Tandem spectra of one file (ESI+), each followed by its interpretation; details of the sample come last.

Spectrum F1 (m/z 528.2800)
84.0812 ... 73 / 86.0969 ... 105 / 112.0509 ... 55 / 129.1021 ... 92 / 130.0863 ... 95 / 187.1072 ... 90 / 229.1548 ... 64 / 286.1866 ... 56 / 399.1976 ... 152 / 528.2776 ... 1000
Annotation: By mass alone: 130.0863 C6H12NO2+, 112.0509 C4H6N3O+, 86.0969 C5H12N+, 84.0812 C5H10N+. tR 377 s.

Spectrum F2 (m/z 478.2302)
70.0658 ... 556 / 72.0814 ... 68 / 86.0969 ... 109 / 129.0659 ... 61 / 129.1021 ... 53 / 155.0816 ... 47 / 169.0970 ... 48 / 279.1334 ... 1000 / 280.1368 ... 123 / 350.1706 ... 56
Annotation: By mass alone: 129.0659 C5H9N2O2+, 86.0969 C5H12N+, 72.0814 C4H10N+, 70.0658 C4H8N+. tR 379 s.

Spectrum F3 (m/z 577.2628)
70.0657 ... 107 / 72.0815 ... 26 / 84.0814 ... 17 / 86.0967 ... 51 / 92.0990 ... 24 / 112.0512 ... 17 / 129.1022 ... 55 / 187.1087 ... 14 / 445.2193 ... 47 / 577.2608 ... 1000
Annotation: By mass alone: 86.0967 C5H12N+, 84.0814 C5H10N+, 72.0815 C4H10N+, 70.0657 C4H8N+. tR 375 s.

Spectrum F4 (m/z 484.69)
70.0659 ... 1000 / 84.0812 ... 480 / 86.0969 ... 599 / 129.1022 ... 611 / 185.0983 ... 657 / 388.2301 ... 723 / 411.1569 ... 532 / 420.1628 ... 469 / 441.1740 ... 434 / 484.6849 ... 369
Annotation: By mass alone: 86.0969 C5H12N+, 84.0812 C5H10N+, 70.0659 C4H8N+. tR 375 s.

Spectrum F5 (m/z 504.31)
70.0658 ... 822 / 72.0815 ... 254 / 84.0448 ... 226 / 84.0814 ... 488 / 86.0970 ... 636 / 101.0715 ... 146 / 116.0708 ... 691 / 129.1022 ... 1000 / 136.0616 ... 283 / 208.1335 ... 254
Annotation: By mass alone: 116.0708 C5H10NO2+, 101.0715 C4H9N2O+, 86.0970 C5H12N+, 84.0814 C5H10N+, 84.0448 C4H6NO+, 72.0815 C4H10N+, 70.0658 C4H8N+. tR 380 s.

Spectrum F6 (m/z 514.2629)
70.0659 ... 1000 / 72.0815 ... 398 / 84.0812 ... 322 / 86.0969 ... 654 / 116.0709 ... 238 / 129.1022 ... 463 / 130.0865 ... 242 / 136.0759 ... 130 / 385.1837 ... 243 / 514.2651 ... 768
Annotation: By mass alone: 136.0759 C8H10NO+, 130.0865 C6H12NO2+, 116.0709 C5H10NO2+, 86.0969 C5H12N+, 84.0812 C5H10N+, 72.0815 C4H10N+, 70.0659 C4H8N+. tR 375 s.

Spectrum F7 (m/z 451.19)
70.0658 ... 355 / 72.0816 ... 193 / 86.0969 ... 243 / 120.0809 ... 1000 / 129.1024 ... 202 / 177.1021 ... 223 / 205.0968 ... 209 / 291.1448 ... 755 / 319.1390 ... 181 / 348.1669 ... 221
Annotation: By mass alone: 129.1024 C6H13N2O+, 120.0809 C8H10N+, 86.0969 C5H12N+, 72.0816 C4H10N+, 70.0658 C4H8N+. tR 377 s.

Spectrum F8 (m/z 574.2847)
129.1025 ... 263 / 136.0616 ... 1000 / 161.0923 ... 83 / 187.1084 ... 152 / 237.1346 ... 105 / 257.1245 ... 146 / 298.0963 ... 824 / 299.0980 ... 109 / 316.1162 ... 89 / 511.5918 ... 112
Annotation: By mass alone: 161.0923 C6H13N2O3+, 129.1025 C6H13N2O+. tR 382 s.

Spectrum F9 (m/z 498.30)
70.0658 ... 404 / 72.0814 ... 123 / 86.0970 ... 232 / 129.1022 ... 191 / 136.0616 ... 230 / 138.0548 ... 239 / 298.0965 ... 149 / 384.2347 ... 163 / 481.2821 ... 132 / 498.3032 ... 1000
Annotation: By mass alone: 86.0970 C5H12N+, 72.0814 C4H10N+, 70.0658 C4H8N+. tR 384 s.

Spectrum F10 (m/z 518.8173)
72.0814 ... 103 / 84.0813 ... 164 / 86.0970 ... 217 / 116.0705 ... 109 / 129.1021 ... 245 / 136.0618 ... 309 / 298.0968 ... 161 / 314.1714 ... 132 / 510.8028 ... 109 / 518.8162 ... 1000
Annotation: By mass alone: 136.0618 C5H6N5+, 116.0705 C5H10NO2+, 86.0970 C5H12N+, 84.0813 C5H10N+, 72.0814 C4H10N+. tR 382 s.

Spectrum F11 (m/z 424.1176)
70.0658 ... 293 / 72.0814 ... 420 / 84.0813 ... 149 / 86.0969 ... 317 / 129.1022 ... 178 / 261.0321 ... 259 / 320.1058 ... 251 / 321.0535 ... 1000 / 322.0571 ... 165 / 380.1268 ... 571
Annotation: By mass alone: 86.0969 C5H12N+, 84.0813 C5H10N+, 72.0814 C4H10N+, 70.0658 C4H8N+. tR 381 s.

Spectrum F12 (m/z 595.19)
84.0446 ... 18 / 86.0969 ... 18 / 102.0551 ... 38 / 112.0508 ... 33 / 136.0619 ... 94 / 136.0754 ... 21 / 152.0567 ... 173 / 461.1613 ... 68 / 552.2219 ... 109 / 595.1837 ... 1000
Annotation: By mass alone: 136.0619 C5H6N5+, 112.0508 C4H6N3O+, 102.0551 C4H8NO2+, 86.0969 C5H12N+, 84.0446 C4H6NO+. tR 376 s.

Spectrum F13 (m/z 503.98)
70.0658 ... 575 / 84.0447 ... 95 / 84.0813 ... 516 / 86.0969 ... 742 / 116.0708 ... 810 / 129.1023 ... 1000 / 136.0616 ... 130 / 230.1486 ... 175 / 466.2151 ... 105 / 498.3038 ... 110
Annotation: By mass alone: 129.1023 C6H13N2O+, 116.0708 C5H10NO2+, 86.0969 C5H12N+, 84.0813 C5H10N+, 84.0447 C4H6NO+, 70.0658 C4H8N+. tR 379 s.

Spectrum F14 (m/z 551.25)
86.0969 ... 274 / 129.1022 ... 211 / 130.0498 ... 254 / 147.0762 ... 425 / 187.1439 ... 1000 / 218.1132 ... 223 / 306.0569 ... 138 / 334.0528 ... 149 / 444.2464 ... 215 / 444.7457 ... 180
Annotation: By mass alone: 147.0762 C5H11N2O3+, 130.0498 C5H8NO3+, 86.0969 C5H12N+. tR 378 s.

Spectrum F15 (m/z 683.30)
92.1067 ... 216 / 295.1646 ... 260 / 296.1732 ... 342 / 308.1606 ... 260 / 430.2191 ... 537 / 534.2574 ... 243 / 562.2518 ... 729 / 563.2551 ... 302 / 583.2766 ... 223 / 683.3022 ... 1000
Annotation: No confident match or formula. tR 374 s.

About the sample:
Sample origin: Theonella swinhoei
Instrument: Q Exactive
Preparation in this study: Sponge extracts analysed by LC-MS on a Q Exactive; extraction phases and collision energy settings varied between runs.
Run details: material: sponge tissue
Title: Theonella swinhoei (white chemotype)
